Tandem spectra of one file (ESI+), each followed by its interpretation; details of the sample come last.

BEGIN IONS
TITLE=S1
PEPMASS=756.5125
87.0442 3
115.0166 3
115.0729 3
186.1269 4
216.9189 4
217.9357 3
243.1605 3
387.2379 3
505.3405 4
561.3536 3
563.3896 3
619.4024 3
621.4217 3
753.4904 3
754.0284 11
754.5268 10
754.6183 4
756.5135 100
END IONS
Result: Ion formula probably C41H75NO9P+. A better scan would help confirm this. RT = 507 s

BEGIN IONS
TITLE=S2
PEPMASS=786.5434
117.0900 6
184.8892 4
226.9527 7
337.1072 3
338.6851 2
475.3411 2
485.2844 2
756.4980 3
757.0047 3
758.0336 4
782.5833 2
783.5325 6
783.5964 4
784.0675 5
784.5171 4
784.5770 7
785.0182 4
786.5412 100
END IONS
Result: Ion formula probably C46H77NO7P+. A better scan would help confirm this. RT = 509 s

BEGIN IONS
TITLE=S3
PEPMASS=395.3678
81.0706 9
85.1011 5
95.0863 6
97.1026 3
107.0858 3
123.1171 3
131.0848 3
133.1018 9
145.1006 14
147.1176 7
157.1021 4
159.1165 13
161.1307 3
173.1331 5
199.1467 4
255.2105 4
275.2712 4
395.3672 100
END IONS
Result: Ion formula probably C29H47+. Likely class: Steroids and steroid derivatives. RT = 501 s.
Ranked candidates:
- Ikshusterol, CCC(CCC(C)C1CCC2C3C(O)C=C4CC(O)CCC4(C)C3CCC12C)C(C)C as [M+H-2H2O]+: 0.19
- Stigmast-4-ene-3,6-diol, CCC(CCC(C)C1CCC2C3CC(O)C4=CC(O)CCC4(C)C3CCC12C)C(C)C as [M+H-2H2O]+: 0.04
- CCC(CCC(C)C1CCC2C3C=CC4=CC=CCC4(C)C3CCC12C)C(C)C as [M+H]+: 0.04
- something else: 0.73
Peak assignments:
- 81.0706 C6H9+
- 85.1011 C6H13+
- 95.0863 C7H11+
- 107.0858 C8H11+
- 123.1171 C9H15+
- 131.0848 C10H11+
- 133.1018 C10H13+
- 145.1006 C11H13+
- 147.1176 C11H15+
- 159.1165 C12H15+
- 173.1331 C13H17+
- 255.2105 C19H27+
- 395.3672 precursor

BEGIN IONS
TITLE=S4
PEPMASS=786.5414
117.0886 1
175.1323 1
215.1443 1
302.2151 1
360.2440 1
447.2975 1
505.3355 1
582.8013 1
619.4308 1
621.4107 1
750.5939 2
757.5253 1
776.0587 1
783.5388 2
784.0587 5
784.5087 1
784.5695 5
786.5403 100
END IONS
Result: Ion formula probably C46H77NO7P+. A better scan would help confirm this. RT = 511 s

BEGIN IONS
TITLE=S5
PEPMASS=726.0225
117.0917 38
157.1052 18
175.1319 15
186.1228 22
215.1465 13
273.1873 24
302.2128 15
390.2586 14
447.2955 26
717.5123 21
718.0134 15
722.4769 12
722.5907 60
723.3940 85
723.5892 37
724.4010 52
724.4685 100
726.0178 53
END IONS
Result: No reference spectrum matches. No confident formula. Low-mass fragments fit 117.0917 C6H13O2+. RT = 493 s

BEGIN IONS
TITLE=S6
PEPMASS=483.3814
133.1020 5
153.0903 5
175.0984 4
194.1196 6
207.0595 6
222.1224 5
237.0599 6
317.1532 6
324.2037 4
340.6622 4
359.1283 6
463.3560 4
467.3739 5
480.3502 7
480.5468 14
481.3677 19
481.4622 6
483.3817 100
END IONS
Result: Ion formula probably C32H51O3+. A better scan would help confirm this. RT = 495 s

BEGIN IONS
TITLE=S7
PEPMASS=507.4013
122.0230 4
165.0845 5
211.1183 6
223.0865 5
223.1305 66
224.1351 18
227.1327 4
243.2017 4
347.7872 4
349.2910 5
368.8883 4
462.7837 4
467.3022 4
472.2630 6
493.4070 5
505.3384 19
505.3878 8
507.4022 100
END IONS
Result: Ion C29H56NaO5+, likely [M+Na]+ of C29H56O5; structure open. A better scan would help confirm this. RT = 506 s.
Peak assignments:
- 223.1305 C11H20NaO3+
- 507.4022 precursor

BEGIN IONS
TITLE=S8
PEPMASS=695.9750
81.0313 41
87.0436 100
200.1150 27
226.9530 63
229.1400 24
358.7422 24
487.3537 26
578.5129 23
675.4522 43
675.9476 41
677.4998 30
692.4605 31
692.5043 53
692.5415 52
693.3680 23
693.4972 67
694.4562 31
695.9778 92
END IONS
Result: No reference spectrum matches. No confident formula. Low-mass fragments fit 87.0436 C4H7O2+. RT = 505 s

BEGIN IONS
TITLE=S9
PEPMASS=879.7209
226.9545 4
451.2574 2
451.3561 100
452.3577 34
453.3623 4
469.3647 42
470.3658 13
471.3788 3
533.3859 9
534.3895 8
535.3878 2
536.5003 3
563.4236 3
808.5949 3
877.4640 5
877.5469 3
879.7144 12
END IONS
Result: Ion formula probably C58H96NaO4+. Likely class: Steroids and steroid derivatives. RT = 511 s

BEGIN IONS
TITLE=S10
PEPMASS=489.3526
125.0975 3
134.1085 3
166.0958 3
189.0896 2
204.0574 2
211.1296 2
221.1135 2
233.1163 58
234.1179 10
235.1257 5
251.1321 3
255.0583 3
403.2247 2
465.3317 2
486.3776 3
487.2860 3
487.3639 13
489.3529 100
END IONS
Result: Ion C28H50NaO5+, likely [M+Na]+ of C28H50O5; structure open. A better scan would help confirm this. RT = 497 s.
Peak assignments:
- 233.1163 C14H17O3+
- 489.3529 precursor

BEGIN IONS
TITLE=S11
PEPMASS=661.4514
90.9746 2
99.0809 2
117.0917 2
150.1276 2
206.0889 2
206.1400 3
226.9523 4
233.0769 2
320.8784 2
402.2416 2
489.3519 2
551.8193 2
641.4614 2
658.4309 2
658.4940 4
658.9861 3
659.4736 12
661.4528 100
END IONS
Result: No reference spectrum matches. No confident formula. Low-mass fragments fit 150.1276 C10H16N+, 117.0917 C6H13O2+, 99.0809 C6H11O+. RT = 512 s

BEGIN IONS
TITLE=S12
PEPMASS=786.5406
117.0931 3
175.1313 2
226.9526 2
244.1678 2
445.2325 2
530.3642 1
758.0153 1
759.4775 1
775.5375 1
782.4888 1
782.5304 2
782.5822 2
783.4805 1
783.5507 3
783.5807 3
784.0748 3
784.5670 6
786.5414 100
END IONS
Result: Ion formula probably C46H77NO7P+. A better scan would help confirm this. RT = 510 s

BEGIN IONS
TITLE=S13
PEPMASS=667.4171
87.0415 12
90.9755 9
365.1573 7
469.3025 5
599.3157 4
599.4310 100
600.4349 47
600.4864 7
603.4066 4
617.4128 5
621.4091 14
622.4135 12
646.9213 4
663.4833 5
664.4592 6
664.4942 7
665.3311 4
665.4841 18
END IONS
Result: Ion formula probably C38H60NaO8+. A better scan would help confirm this. RT = 496 s.
Peak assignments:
- 599.4310 C37H59O6+ (CHNaO2 lost)
- 621.4091 C37H58NaO6+ (CH2O2 lost)

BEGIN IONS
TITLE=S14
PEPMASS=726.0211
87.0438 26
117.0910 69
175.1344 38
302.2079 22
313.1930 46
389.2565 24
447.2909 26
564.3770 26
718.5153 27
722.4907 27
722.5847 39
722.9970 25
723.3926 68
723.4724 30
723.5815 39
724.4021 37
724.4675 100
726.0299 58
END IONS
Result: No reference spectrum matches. No confident formula. Low-mass fragments fit 117.0910 C6H13O2+, 87.0438 C4H7O2+. RT = 492 s

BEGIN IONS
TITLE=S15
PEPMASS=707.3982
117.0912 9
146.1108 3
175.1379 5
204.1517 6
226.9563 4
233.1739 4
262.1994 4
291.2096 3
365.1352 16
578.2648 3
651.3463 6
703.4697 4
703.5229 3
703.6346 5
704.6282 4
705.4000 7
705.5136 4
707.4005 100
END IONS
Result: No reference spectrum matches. No confident formula. Low-mass fragments fit 117.0912 C6H13O2+. RT = 493 s

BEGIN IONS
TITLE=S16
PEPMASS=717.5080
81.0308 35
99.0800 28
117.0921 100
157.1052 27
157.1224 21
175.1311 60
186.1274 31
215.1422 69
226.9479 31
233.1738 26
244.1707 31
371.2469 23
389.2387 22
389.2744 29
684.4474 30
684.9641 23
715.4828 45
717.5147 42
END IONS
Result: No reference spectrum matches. No confident formula. Low-mass fragments fit 157.1224 C9H17O2+. RT = 491 s

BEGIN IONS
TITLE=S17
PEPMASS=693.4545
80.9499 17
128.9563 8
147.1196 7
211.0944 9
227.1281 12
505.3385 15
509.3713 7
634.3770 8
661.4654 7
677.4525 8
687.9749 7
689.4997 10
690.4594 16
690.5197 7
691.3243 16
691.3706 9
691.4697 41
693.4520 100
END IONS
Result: The ion is C37H66NaO10+. A better scan would help confirm this. RT = 487 s

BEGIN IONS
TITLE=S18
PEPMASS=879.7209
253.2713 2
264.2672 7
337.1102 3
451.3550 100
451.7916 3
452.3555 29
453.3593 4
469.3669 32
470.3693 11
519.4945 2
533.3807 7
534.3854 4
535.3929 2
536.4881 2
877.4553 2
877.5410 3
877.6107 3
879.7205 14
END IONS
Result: Ion formula probably C58H96NaO4+. Likely class: Steroids and steroid derivatives. RT = 510 s

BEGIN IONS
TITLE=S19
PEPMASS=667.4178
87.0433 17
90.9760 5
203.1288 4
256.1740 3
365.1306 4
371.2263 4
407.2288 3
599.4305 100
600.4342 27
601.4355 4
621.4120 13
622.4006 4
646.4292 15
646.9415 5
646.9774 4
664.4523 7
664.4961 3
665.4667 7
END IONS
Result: Ion formula probably C38H60NaO8+. A better scan would help confirm this. RT = 497 s.
Peak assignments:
- 87.0433 C4H7O2+
- 621.4120 C37H58NaO6+ (CH2O2 lost)

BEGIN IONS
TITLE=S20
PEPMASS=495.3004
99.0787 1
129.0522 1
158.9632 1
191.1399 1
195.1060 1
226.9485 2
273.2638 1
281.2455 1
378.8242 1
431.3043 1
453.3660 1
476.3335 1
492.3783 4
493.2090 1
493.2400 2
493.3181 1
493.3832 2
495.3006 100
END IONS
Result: The ion is C29H45NaO3P+. This ion alone may not settle the call. RT = 500 s

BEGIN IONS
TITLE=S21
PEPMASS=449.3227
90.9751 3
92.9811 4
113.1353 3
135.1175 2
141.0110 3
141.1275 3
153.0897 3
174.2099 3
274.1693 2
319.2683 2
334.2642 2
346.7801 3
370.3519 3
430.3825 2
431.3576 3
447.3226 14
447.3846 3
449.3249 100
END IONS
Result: Ion formula probably C25H46NaO5+. This ion alone may not settle the call. RT = 489 s

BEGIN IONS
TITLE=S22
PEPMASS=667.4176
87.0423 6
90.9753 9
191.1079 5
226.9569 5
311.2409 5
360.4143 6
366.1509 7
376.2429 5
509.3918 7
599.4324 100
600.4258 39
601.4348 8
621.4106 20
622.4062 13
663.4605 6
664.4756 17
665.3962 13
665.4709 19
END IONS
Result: Ion formula probably C38H60NaO8+. A better scan would help confirm this. RT = 494 s.
Peak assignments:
- 599.4324 C37H59O6+ (CHNaO2 lost)
- 621.4106 C37H58NaO6+ (CH2O2 lost)

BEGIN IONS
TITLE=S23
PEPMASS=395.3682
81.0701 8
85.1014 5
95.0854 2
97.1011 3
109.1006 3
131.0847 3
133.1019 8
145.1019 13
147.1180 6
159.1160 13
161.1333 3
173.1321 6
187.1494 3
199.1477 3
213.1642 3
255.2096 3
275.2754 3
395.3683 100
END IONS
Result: Ion formula probably C29H47+. Likely class: Steroids and steroid derivatives. RT = 502 s.
Ranked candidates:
- Ikshusterol, CCC(CCC(C)C1CCC2C3C(O)C=C4CC(O)CCC4(C)C3CCC12C)C(C)C as [M+H-2H2O]+: 0.19
- Stigmast-4-ene-3,6-diol, CCC(CCC(C)C1CCC2C3CC(O)C4=CC(O)CCC4(C)C3CCC12C)C(C)C as [M+H-2H2O]+: 0.04
- CCC(CCC(C)C1CCC2C3C=CC4=CC=CCC4(C)C3CCC12C)C(C)C as [M+H]+: 0.04
- something else: 0.73
Peak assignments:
- 81.0701 C6H9+
- 85.1014 C6H13+
- 95.0854 C7H11+
- 97.1011 C7H13+
- 109.1006 C8H13+
- 131.0847 C10H11+
- 133.1019 C10H13+
- 145.1019 C11H13+
- 159.1160 C12H15+
- 173.1321 C13H17+
- 199.1477 C15H19+
- 213.1642 C16H21+
- 255.2096 C19H27+
- 395.3683 precursor

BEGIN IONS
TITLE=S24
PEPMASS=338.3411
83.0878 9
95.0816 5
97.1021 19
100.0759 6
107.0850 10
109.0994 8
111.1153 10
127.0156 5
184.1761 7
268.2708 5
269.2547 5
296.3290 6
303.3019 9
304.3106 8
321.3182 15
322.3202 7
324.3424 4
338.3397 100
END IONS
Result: The ion is C22H44NO+. RT = 500 s

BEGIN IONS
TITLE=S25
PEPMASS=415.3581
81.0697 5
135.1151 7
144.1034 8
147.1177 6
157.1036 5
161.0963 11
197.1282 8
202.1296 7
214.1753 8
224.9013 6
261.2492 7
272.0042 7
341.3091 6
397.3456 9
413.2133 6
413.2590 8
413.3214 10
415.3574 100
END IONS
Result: Ion formula probably C28H47O2+. RT = 497 s

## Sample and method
Sample origin: Homo sapiens
Instrument: maXis
Study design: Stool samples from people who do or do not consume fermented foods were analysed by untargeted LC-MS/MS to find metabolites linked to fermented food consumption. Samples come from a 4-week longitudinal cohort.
Material: feces
Study: Danone fermentation study
Keywords: fecal, fermentation, fermented foods
